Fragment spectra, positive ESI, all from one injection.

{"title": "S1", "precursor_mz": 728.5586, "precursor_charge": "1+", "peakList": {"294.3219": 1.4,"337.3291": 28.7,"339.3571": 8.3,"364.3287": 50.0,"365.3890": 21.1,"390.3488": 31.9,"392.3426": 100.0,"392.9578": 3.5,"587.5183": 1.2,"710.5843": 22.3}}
Tentative composition C41H79NO7P+. This scan alone may not settle the call. Confidence 0.77. Observed at 22.2 min.

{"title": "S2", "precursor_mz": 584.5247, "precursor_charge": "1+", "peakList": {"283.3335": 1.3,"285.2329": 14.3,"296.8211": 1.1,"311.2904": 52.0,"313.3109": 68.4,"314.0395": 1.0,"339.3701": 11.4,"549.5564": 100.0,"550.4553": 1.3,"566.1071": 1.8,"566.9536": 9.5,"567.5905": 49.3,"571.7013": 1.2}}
Tentative composition C35H70NO5+. Some main peaks are unassigned, so the spectrum may be mixed. Observed at 22.3 min.

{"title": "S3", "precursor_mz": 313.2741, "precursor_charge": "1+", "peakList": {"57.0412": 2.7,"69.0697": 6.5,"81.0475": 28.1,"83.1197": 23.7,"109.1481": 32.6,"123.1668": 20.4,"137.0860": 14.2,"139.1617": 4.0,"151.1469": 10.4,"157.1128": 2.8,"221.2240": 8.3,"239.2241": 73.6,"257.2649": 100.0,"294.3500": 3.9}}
Ion formula C19H37O3+; adduct and structure open. This scan alone may not settle the call. Some main peaks are unassigned, so the spectrum may be mixed. Observed at 22.7 min.

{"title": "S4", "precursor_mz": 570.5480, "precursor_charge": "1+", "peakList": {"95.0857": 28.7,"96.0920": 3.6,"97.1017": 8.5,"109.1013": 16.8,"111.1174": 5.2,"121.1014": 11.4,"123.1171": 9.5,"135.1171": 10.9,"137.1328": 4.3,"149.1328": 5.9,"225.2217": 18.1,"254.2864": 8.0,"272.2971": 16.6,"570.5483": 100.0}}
Fragments with one fitting formula: 149.1328 C11H17+, 137.1328 C10H17+, 135.1171 C10H15+, 123.1171 C9H15+, 121.1014 C9H13+, 111.1174 C8H15+, 109.1013 C8H13+, 97.1017 C7H13+, 95.0857 C7H11+. Candidate ion formulas, none certain: C35H72NO4+, score 0.28. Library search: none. Observed at 22.8 min.

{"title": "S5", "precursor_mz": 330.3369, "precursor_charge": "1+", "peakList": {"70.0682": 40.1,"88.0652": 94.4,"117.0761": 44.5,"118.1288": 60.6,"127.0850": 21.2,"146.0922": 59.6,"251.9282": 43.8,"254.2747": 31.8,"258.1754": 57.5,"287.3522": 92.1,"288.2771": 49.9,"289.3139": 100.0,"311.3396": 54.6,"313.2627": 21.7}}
Tentative composition C20H44NO2+. Some main peaks are unassigned, so the spectrum may be mixed. Observed at 22.7 min.

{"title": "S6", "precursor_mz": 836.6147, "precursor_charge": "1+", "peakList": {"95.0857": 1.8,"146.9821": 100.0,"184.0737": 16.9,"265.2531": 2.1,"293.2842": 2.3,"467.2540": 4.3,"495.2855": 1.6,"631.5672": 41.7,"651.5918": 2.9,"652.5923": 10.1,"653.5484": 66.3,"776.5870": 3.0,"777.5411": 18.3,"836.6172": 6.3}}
C46H88NNaO8P+; most likely C46H88NO8P as [M+Na]+. No structure assigned. Likely class: Glycerophospholipids. This scan alone may not settle the call. Confidence 0.81. Observed at 22.4 min.
Annotated peaks: 836.6172 C46H88NNaO8P+ precursor; 777.5411 C43H79NaO8P+ (loss of C3H9N); 631.5672 C41H75O4+; 467.2540 C23H41NaO6P+; 146.9821 C2H5NaO4P+

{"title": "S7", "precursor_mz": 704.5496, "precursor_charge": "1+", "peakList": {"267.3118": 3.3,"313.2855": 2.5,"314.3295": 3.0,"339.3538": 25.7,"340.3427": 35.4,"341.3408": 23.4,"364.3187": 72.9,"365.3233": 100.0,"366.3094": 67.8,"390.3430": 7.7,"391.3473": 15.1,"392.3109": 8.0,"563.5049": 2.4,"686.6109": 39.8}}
Tentative composition C39H77NO7P+. What was isolated is the M+2 isotope of that ion. Observed at 21.8 min.

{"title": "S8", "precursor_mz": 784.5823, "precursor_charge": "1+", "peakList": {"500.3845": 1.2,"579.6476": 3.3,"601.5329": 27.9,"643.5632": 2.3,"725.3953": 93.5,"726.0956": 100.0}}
Tentative composition C42H84NNaO8P+. This scan alone may not settle the call. Some main peaks are unassigned, so the spectrum may be mixed. Observed at 22.1 min.

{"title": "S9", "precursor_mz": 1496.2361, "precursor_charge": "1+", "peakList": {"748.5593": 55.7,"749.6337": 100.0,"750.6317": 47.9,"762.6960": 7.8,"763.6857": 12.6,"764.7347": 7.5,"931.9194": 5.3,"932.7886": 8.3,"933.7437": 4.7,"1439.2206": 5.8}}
Tentative composition C84H173N2O14P2+. Another ion of the same compound would help confirm this. Some main peaks are unassigned, so the spectrum may be mixed. Observed at 23.0 min.

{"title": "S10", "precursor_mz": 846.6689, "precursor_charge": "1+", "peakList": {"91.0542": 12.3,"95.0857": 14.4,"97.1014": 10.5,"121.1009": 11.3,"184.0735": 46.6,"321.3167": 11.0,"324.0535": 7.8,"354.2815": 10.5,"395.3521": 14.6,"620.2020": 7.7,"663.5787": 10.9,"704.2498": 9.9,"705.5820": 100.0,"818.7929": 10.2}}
Fragments with one fitting formula: 121.1009 C9H13+, 97.1014 C7H13+, 95.0857 C7H11+, 91.0542 C7H7+. No formula scored well. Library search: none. Observed at 22.3 min.

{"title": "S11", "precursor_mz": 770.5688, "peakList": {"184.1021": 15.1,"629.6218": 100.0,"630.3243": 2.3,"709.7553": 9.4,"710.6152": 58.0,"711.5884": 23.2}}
Tentative composition C43H81NO8P+. Some main peaks are unassigned, so the spectrum may be mixed. Observed at 21.8 min.

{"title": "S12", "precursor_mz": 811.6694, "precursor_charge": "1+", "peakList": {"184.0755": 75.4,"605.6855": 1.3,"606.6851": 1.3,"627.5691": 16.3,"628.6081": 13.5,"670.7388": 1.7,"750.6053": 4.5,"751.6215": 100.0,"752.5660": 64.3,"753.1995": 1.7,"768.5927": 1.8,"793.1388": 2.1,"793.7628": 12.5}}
Ion formula C47H92N2O6P+; adduct and structure open. This scan alone may not settle the call. Observed at 22.4 min.

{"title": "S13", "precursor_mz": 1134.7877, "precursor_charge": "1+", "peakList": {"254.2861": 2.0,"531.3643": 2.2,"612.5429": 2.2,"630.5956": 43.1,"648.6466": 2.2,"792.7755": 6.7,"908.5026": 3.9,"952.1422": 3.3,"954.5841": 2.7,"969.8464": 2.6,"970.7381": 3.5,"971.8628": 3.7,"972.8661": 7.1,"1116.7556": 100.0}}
Tentative composition C60H112NO18+. This scan alone may not settle the call. Confidence 0.75. Observed at 22.9 min.
Annotated peaks: 1116.7556 C60H108O18+•; 630.5956 C42H78O3+•

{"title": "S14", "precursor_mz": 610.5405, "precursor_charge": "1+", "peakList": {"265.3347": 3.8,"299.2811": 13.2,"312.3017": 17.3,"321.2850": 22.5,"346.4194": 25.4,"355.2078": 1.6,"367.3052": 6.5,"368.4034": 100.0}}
Tentative composition C37H72NO5+. Observed at 22.8 min.

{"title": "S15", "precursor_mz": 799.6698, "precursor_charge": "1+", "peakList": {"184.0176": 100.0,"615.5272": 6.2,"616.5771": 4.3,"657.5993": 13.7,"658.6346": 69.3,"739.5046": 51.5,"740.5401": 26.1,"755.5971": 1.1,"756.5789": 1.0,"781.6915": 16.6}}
Ion formula C46H92N2O6P+; adduct and structure open. This scan alone may not settle the call. Observed at 22.8 min.

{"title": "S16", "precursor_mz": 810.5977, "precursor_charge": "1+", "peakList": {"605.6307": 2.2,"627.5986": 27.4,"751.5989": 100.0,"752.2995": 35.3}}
Ion formula C44H86NNaO8P+; adduct and structure open. This scan alone may not settle the call. Confidence 0.91. Observed at 22.1 min.
Annotated peaks: 751.5989 C43H85NaO6P+ (loss of CHNO2)

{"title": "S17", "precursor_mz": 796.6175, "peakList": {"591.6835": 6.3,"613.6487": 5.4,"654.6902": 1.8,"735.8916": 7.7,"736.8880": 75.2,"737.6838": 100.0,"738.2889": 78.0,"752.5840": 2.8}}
Tentative composition C44H88NNaO7P+. This scan alone may not settle the call. Some main peaks are unassigned, so the spectrum may be mixed. Observed at 23.0 min.

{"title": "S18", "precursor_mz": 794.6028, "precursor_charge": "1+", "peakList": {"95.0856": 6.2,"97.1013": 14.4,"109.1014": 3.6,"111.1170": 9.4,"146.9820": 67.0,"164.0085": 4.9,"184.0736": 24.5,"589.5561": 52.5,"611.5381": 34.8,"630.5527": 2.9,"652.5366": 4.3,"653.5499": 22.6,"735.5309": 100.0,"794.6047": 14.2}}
Tentatively the lipid PC O-36:2 (C44H86NO7P, [M+Na]+). Confidence 0.64. Observed at 21.8 min.
Annotated peaks: 794.6047 C44H86NNaO7P+ precursor; 735.5309 C41H77NaO7P+ (loss of C3H9N); 164.0085 C2H8NNaO4P+; 146.9820 C2H5NaO4P+; 111.1170 C8H15+; 97.1013 C7H13+; 95.0856 C7H11+

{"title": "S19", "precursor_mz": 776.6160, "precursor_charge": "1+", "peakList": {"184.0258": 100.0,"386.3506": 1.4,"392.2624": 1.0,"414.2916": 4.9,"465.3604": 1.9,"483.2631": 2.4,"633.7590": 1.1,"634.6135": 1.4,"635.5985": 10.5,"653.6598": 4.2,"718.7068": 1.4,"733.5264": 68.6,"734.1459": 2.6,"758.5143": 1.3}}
Tentative composition C43H87NO8P+. Observed at 22.6 min.

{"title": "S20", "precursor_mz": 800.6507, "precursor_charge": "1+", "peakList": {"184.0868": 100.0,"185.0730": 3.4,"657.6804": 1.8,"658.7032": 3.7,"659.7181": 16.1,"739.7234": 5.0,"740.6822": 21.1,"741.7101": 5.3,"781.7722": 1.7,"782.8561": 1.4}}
Tentative composition C46H91NO7P+. This scan alone may not settle the call. Confidence 0.80. Observed at 23.1 min.

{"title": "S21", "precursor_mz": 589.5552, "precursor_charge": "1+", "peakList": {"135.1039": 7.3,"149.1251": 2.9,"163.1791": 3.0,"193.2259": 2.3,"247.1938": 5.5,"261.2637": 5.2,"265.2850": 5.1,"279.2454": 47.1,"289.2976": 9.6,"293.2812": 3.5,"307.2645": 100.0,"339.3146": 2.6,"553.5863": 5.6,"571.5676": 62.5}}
Ion formula C39H73O3+; adduct and structure open. This scan alone may not settle the call. Some main peaks are unassigned, so the spectrum may be mixed. Observed at 23.1 min.

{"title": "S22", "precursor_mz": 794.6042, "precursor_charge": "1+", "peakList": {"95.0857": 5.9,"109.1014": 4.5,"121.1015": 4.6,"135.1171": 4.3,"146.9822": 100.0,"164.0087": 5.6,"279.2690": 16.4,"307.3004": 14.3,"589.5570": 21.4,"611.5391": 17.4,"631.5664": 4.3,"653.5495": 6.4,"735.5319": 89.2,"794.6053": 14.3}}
Tentatively the lipid PC O-36:2 (C44H86NO7P, [M+Na]+). Confidence 0.65. Observed at 22.8 min.
Annotated peaks: 794.6053 C44H86NNaO7P+ precursor; 735.5319 C41H77NaO7P+ (loss of C3H9N); 589.5570 C39H73O3+; 307.3004 C21H39O+; 279.2690 C19H35O+; 164.0087 C2H8NNaO4P+; 146.9822 C2H5NaO4P+; 135.1171 C10H15+; 121.1015 C9H13+; 109.1014 C8H13+; 95.0857 C7H11+

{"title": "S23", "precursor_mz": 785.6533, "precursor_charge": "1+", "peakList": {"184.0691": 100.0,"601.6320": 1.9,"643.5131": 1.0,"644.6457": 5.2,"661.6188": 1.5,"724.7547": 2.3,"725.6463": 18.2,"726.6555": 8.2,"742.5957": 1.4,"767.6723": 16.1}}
Tentative composition C45H90N2O6P+. This scan alone may not settle the call. Observed at 22.4 min.

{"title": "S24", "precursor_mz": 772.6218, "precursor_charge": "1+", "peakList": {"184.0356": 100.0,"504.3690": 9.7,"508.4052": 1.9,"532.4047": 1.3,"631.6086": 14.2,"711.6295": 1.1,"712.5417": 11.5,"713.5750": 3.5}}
Tentative composition C44H87NO7P+. This scan alone may not settle the call. Observed at 22.9 min.

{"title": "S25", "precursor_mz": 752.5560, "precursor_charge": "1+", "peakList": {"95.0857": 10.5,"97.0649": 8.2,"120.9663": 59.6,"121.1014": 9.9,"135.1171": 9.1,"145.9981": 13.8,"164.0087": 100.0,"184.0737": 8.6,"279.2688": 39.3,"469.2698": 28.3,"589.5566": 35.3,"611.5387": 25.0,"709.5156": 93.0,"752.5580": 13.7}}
Tentative composition C41H80NNaO7P+. Likely class: Glycerophospholipids. This scan alone may not settle the call. Confidence 0.86. Observed at 23.1 min.
Annotated peaks: 752.5580 C41H80NNaO7P+ precursor; 709.5156 C39H75NaO7P+ (loss of C2H5N); 611.5387 C39H72NaO3+; 589.5566 C39H73O3+; 469.2698 C23H43NaO6P+; 279.2688 C19H35O+; 164.0087 C2H8NNaO4P+; 145.9981 C2H6NNaO3P+; 135.1171 C10H15+; 121.1014 C9H13+; 97.0649 C6H9O+; 95.0857 C7H11+

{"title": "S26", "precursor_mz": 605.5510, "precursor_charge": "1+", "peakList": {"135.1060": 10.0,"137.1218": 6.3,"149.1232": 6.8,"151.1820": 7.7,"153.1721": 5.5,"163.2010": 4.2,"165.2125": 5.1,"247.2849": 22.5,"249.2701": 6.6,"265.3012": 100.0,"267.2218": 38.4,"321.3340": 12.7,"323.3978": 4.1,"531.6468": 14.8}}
Tentative composition C39H73O4+. This scan alone may not settle the call. Some main peaks are unassigned, so the spectrum may be mixed. Observed at 22.6 min.

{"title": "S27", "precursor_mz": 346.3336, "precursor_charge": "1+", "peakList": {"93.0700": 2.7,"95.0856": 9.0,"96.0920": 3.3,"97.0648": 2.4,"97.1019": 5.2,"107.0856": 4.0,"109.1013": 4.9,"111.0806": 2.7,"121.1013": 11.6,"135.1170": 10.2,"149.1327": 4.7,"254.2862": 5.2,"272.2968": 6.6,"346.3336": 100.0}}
Fragments with one fitting formula: 135.1170 C10H15+, 121.1013 C9H13+, 111.0806 C7H11O+, 109.1013 C8H13+, 107.0856 C8H11+, 97.1019 C7H13+, 97.0648 C6H9O+, 95.0856 C7H11+, 93.0700 C7H9+. No formula scored well. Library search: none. Observed at 22.8 min.

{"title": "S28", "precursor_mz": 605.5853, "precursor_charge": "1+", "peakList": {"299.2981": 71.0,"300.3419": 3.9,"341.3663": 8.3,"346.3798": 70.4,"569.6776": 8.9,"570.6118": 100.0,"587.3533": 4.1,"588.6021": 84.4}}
Reads as inorganic or metal-containing ion. This scan alone may not settle the call. Confidence 0.78. Observed at 22.8 min.

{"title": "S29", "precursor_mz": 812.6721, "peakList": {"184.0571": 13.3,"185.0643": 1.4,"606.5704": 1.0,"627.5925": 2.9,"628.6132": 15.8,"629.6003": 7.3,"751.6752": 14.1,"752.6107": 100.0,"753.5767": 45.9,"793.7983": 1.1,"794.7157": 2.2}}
Tentatively the lipid SM 42:3;O2 (C47H91N2O6P, [M+H]+). What was isolated is the M+1 isotope of that ion. Confidence 0.59. Observed at 22.3 min.

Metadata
Sample origin: Homo sapiens
Acquired on: LTQ Orbitrap Velos
Strain: HEK293T
Treatment: viral protein NSP8 plasmid
Material: cells
Time: 48 h
Title: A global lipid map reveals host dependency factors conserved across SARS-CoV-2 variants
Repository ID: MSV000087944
